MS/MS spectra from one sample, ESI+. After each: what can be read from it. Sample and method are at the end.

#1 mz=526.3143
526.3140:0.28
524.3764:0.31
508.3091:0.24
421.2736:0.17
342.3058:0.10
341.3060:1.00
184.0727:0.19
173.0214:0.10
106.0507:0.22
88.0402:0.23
Probably LPS 18:0, C24H48NO9P, as [M+H]+. (p = 0.75). It comes off at 8.5 min.

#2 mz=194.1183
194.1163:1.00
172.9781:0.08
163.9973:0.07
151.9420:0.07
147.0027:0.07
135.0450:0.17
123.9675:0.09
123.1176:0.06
Precursor loses C3H9N to 135.0450. Best ion formula, uncertain: C11H16NO2+. It comes off at 8.5 min.

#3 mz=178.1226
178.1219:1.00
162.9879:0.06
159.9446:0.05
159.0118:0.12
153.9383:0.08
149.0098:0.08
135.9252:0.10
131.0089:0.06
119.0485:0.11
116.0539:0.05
Precursor loses C3H9N to 119.0485. The ion is C11H16NO+. A better scan would help confirm this. It comes off at 8.5 min.

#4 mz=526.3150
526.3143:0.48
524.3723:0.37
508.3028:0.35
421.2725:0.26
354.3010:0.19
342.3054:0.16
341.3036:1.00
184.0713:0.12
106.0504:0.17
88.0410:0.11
Precursor loses H2O to 508.3028. Probably LPS 18:0, C24H48NO9P, as [M+H]+. (p = 0.75). It comes off at 8.5 min.

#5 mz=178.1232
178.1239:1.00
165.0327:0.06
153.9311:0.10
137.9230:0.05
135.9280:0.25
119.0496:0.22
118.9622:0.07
Precursor loses C3H9N to 119.0496. The ion is C11H16NO+. A better scan would help confirm this. It comes off at 8.5 min.

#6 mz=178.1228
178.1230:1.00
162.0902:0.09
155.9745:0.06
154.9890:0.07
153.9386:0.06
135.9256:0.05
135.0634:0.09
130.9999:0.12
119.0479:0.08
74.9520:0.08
Best ion formula, uncertain: C11H16NO+. A better scan would help confirm this. It comes off at 8.6 min.

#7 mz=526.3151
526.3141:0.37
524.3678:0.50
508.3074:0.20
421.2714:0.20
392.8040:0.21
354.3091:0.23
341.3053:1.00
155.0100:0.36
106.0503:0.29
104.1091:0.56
Precursor loses H2O to 508.3074. A weak lead: LPS 18:0, C24H48NO9P, [M+H]+. It comes off at 8.6 min.

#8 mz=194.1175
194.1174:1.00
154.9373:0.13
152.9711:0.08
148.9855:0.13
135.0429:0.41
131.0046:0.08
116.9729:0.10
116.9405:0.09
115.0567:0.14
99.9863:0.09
Precursor loses C3H9N to 135.0429. Best ion formula, uncertain: C11H16NO2+. It comes off at 8.6 min.

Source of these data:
Sample origin: Mus musculus
MS platform: maXis
Antibiotics: none
Method: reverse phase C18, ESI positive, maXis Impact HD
Health: NASH, obesity, HCC
Time: 11 months
Genotype: wild type
Strain: C57Bl/6
Extract: ethanol-water (9:1)
Material: feces
Treatment: high-fat diet
Study: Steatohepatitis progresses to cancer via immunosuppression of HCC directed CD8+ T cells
